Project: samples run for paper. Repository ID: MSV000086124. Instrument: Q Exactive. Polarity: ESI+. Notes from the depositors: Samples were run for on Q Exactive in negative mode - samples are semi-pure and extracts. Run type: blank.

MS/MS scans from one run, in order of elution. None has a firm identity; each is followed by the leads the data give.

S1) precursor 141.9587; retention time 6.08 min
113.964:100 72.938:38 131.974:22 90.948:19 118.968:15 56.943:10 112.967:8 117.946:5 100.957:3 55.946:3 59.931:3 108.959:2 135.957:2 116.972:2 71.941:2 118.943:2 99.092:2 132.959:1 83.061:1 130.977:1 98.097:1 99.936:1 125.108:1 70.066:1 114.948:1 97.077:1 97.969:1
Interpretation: Reads as inorganic or metal-containing ion.

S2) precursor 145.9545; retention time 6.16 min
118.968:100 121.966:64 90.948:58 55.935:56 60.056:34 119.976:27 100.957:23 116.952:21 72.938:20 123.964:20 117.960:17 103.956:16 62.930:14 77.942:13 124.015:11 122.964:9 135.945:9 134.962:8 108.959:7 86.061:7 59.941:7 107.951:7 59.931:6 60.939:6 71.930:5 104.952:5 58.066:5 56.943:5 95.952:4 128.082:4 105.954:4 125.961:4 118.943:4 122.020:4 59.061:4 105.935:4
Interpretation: Reads as inorganic or metal-containing ion.

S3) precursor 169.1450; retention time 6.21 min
169.145:100[C8H17N4+ (precursor)] 111.092:88[C6H11N2+] 119.957:46 84.056:42[C3H6N3+] 98.072:37[C4H8N3+] 152.082:35 110.072:30[C5H8N3+] 109.076:29[C6H9N2+] 59.061:24[C2H7N2+] 72.082:23[C4H10N+] 152.118:21[C8H14N3+] 84.081:20[C5H10N+] 125.108:17[C7H13N2+] 124.087:17[C6H10N3+] 126.103:17[C6H12N3+] 97.076:16[C5H9N2+] 85.077:16[C4H9N2+] 118.961:16 117.960:16 86.061:16 120.965:16 127.098:15[C5H11N4+] 128.082:14 83.061:13[C4H7N2+] 128.119:13[C6H14N3+] 151.097:12 70.066:12[C4H8N+] 60.057:12 127.087:11 137.968:11 112.087:11[C5H10N3+] 111.056:10 123.093:10[C7H11N2+] 99.092:10[C5H11N2+] 98.097:9[C6H12N+] 151.087:9
Interpretation: Ion C8H17N4+, likely [M+H]+ of C8H16N4; structure open.

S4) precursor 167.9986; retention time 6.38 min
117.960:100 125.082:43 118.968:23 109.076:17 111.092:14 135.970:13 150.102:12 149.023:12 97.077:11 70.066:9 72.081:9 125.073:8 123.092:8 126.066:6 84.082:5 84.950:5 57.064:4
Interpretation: No confident formula. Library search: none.

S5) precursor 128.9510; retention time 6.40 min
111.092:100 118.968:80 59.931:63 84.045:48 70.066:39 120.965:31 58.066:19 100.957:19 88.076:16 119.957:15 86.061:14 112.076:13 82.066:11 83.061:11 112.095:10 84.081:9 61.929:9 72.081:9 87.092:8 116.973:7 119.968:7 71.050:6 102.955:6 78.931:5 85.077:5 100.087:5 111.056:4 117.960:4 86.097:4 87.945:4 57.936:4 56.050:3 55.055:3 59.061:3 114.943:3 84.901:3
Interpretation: Losses from the precursor: CO to 100.957. No confident formula. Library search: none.

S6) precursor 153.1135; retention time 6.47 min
153.113:100[C7H13N4+ (precursor)] 112.087:17[C5H10N3+] 109.077:16[C6H9N2+] 68.943:15 130.967:11 111.092:10[C6H11N2+] 136.087:10[C7H10N3+] 70.066:10[C4H8N+] 111.045:9 82.934:8 126.103:7[C6H12N3+] 110.072:7[C5H8N3+] 111.080:7 72.082:6[C4H10N+] 148.977:5 118.954:5 95.061:4[C5H7N2+] 68.050:4[C4H6N+] 71.930:4
Interpretation: Tentative composition C7H13N4+.

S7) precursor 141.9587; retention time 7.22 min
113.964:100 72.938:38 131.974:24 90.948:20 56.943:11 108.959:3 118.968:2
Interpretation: Reads as inorganic or metal-containing ion.

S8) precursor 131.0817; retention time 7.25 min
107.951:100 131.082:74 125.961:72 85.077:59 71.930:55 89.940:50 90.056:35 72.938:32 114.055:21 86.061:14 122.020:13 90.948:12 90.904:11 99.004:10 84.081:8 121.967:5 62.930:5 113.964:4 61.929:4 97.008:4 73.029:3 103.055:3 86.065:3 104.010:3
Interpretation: Tentative composition C5H11N2O2+. Some main peaks are unassigned, so the spectrum may be mixed.

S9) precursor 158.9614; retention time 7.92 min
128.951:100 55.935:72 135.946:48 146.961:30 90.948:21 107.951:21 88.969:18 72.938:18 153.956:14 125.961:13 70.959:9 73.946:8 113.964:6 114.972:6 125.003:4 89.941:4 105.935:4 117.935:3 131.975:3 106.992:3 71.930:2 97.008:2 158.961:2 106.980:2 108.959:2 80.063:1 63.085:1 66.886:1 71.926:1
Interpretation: Reads as inorganic or metal-containing ion.

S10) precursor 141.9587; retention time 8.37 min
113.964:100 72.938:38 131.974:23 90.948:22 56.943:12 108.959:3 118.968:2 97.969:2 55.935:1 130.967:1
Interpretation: Reads as inorganic or metal-containing ion.

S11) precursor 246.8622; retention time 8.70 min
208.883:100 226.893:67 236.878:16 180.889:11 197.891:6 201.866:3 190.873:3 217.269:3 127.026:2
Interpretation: Reads as inorganic or metal-containing ion.

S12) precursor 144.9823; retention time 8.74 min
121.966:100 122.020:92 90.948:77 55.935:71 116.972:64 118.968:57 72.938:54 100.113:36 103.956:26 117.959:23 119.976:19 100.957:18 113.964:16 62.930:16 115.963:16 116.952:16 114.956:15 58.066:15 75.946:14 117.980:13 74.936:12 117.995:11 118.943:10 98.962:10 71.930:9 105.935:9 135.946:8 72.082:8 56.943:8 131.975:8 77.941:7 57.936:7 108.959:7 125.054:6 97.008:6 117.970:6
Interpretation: Losses from the precursor: C2H4 to 116.952. No confident formula. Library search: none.

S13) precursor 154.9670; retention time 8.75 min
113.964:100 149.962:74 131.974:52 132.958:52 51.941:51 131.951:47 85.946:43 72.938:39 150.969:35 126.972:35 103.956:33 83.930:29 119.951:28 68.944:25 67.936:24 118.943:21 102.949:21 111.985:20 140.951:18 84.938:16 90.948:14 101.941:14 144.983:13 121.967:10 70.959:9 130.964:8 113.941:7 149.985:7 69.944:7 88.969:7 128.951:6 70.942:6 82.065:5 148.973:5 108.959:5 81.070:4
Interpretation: Reads as inorganic or metal-containing ion.

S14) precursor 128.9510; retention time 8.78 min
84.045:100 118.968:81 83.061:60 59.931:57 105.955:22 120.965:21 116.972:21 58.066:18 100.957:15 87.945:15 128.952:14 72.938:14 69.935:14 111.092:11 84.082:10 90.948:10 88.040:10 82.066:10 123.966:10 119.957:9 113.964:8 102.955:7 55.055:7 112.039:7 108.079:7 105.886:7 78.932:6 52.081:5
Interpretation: Losses from the precursor: CO to 100.957. No confident formula. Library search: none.

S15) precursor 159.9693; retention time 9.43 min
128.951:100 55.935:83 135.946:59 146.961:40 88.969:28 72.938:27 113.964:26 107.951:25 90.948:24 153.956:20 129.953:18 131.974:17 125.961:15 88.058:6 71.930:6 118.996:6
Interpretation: Reads as inorganic or metal-containing ion.

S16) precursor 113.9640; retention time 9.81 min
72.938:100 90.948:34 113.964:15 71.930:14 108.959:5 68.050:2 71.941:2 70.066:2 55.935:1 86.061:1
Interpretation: Reads as inorganic or metal-containing ion.
